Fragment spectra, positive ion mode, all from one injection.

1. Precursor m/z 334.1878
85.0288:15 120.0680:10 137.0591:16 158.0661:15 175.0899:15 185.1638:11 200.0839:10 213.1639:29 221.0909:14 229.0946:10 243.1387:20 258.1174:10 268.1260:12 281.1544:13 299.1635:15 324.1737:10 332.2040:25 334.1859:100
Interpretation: Ion formula probably C14H26N3O6+. The selected precursor is its M+2 isotope peak. Elutes at 1.8 min.

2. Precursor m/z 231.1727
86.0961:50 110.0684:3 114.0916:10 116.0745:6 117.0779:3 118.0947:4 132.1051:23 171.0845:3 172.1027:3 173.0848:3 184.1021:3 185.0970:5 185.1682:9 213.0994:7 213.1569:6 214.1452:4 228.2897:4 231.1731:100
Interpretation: Fragments with one fitting formula: 86.0961 C5H12N+. Often a marker: 86.0961 (leucine or isoleucine immonium); isomers are possible. Elutes at 1.8 min.

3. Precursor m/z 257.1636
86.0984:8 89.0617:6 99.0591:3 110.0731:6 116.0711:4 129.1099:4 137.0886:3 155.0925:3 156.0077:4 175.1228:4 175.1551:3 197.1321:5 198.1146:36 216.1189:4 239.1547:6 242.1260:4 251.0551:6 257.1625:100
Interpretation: Likely formula C11H20N4O3 ([M+H]+, ion C11H21N4O3+). A better scan would help confirm this. (p = 0.85). Elutes at 1.9 min.
Assigned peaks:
  116.0711 = C5H10NO2+ loss of C6H11N3O
  155.0925 = C6H11N4O+ loss of C5H10O2
  175.1551 = C7H19N4O+ loss of C4H2O2
  198.1146 = C10H16NO3+ loss of CH5N3
  257.1625 = C11H21N4O3+ (precursor)
Ranked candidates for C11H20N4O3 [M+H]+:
  N=C(N)NCCCCC(=O)N1CCCC1C(=O)O (in silico), p=0.10
  none of these, p=0.90

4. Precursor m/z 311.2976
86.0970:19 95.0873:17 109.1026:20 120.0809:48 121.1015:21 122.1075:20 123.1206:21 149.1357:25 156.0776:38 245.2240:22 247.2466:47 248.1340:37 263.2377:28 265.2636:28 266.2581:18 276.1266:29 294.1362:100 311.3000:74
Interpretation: Fragments with one fitting formula: 109.1026 C8H13+, 95.0873 C7H11+, 86.0970 C5H12N+. Often a marker: 86.0970 (leucine or isoleucine immonium); isomers are possible. Elutes at 1.9 min.

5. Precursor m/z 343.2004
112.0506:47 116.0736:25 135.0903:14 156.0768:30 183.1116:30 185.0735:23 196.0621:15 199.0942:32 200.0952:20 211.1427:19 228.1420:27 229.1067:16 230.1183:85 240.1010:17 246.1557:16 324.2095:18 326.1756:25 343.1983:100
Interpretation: Ion formula probably C15H27N4O5+. A better scan would help confirm this. (p = 0.77). Elutes at 1.9 min.
Assigned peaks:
  112.0506 = C4H6N3O+
  135.0903 = C8H11N2+
  156.0768 = C6H10N3O2+ loss of C9H17NO3
  183.1116 = C9H15N2O2+ loss of C6H12N2O3
  196.0621 = C9H10NO4+ loss of C6H17N3O
  211.1427 = C11H19N2O2+ loss of C4H8N2O3
  230.1183 = C14H16NO2+ loss of CH11N3O3
  343.1983 = C15H27N4O5+ (precursor)

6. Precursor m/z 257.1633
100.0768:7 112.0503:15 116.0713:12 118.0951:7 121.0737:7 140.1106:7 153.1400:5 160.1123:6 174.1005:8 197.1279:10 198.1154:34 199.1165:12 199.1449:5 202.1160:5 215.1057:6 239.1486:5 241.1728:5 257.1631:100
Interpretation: Ion formula probably C11H21N4O3+. A better scan would help confirm this. Elutes at 1.9 min.

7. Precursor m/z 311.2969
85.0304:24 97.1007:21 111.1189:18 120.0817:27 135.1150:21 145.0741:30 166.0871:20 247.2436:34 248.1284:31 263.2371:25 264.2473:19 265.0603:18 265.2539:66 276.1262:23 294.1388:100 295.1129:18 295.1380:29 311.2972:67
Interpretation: Precursor loses C2H6O to 265.2539. Fragments with one fitting formula: 97.1007 C7H13+. Elutes at 1.9 min.

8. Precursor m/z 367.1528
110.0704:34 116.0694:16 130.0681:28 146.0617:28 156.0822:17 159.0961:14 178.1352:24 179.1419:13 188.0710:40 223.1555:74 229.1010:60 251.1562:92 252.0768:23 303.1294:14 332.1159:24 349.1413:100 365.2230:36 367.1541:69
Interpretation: Likely formula C17H22N2O7 ([M+H]+, ion C17H23N2O7+). A better scan would help confirm this. (p = 0.75). Elutes at 1.9 min.
Assigned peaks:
  116.0694 = C5H10NO2+
  146.0617 = C9H8NO+
  156.0822 = C11H10N+
  179.1419 = C12H19O+ loss of C5H4N2O6
  188.0710 = C11H10NO2+ loss of C6H13NO5
  229.1010 = C6H17N2O7+ loss of C11H6
  332.1159 = C17H18NO6+ loss of H2O + NH3
  349.1413 = C17H21N2O6+ loss of H2O
Ranked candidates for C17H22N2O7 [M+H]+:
  1-beta-D-Glucopyranosyl-L-tryptophan, NC(Cc1cn(C2OC(CO)C(O)C(O)C2O)c2ccccc12)C(=O)O, p=0.30
  none of these, p=0.70

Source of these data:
Organism or sample type: Mus musculus
Acquired on: maXis
Preparation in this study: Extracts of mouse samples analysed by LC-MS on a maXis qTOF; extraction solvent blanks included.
Model: MUP-uPA
Genotype: Cd8a knockout
Data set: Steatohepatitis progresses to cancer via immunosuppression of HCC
